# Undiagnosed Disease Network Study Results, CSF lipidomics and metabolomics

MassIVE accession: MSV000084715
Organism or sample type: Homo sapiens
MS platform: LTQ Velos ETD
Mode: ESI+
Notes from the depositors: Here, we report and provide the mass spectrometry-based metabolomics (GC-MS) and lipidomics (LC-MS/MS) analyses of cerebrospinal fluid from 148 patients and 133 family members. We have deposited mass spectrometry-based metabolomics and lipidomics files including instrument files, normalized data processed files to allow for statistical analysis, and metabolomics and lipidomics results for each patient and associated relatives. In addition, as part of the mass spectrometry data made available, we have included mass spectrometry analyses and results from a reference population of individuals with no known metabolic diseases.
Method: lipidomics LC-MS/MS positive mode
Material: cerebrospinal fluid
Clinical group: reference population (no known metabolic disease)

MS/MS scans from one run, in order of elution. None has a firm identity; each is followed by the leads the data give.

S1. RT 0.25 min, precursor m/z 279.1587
149.0232:100[C8H5O3+ loss of C8H18O] 158.9034:6 162.9291:4 196.9256:9 198.8954:5 220.9702:14 229.9236:19 239.9211:14 252.9273:10 260.8472:4
Annotation?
Ion C16H23O4+, likely [M+H]+ of C16H22O4; structure open. Likely class: Benzene and substituted derivatives. This scan alone may not settle the call. (p = 0.80)

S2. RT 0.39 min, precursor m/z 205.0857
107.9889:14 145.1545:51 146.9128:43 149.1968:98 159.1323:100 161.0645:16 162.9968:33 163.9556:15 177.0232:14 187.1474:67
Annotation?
Ion formula probably C12H13O3+. This scan alone may not settle the call. Some main peaks are unassigned, so the spectrum may be mixed.

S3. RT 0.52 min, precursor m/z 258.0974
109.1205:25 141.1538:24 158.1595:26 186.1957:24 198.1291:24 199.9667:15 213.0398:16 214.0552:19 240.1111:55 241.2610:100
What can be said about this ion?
Precursor loses C2H7N to 213.0398.

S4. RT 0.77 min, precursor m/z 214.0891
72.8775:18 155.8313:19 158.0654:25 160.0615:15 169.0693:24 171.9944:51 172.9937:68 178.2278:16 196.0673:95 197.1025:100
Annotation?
Not annotated.

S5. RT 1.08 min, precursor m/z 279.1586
149.0231:100[C8H5O3+ loss of C8H18O] 158.9031:3 201.0447:4 220.9704:10 229.9228:8 239.9198:7 252.9285:4 260.8483:3
Which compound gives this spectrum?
Ion C16H23O4+, likely [M+H]+ of C16H22O4; structure open. Likely class: Benzene and substituted derivatives. This scan alone may not settle the call. (p = 0.84)

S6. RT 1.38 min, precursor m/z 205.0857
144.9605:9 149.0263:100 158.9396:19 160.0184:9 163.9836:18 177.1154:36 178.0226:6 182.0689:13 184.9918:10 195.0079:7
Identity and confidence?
Ion formula probably C12H13O3+. This scan alone may not settle the call. Some main peaks are unassigned, so the spectrum may be mixed.

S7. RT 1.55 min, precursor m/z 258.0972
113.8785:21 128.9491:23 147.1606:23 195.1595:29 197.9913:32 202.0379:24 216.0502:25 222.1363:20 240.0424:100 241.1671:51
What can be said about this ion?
Precursor loses C3H6 to 216.0502.

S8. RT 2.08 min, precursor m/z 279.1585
149.0232:100[C8H5O3+ loss of C8H18O] 158.9040:5 198.8959:8 220.9710:4 260.8494:6
What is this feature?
Ion C16H23O4+, likely [M+H]+ of C16H22O4; structure open. Likely class: Benzene and substituted derivatives. This scan alone may not settle the call. (p = 0.85).
Chance of each structure for C16H22O4 [M+H]+: Dibutyl phthalate, CCCCOC(=O)c1ccccc1C(=O)OCCCC 17%; Diisobutyl phthalate, CC(C)COC(=O)c1ccccc1C(=O)OCC(C)C 5%; Octyl hydrogen phthalate, CCCCCCCCOC(=O)c1ccccc1C(=O)O 5%; other 73%

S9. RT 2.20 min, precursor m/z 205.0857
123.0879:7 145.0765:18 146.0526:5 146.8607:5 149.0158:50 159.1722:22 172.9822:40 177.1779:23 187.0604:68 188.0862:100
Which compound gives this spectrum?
Ion formula probably C12H13O3+. This scan alone may not settle the call. Some main peaks are unassigned, so the spectrum may be mixed.

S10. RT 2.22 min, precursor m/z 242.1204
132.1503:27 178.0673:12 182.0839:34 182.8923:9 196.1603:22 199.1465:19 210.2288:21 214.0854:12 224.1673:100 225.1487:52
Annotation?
Ion formula probably C12H20NO2S+. This scan alone may not settle the call. Some main peaks are unassigned, so the spectrum may be mixed.

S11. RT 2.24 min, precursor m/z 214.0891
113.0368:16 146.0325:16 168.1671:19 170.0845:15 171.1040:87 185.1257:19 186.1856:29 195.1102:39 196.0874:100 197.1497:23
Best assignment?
Ion formula probably C10H16NO2S+. This scan alone may not settle the call. Some main peaks are unassigned, so the spectrum may be mixed.

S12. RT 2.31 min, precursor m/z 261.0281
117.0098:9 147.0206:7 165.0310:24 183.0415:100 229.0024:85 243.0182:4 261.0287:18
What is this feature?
Reads as metal adduct ion. (p = 0.72)

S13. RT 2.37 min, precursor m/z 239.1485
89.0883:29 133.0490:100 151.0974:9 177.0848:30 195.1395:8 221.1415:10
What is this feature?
The ion is C10H23O6+. This scan alone may not settle the call. Some main peaks are unassigned, so the spectrum may be mixed.

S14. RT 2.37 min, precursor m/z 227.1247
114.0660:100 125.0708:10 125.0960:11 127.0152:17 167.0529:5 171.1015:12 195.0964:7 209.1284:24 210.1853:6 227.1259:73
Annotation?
Possibly a dimer of the ion at 114.0660. Low-mass fragments fit 171.1015 C9H15O3+, 114.0660 C4H8N3O+.

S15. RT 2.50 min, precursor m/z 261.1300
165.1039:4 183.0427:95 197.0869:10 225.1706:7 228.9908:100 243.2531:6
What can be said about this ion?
The ion is C10H22NaO6+. Another ion of the same compound would help confirm this. Some main peaks are unassigned, so the spectrum may be mixed.
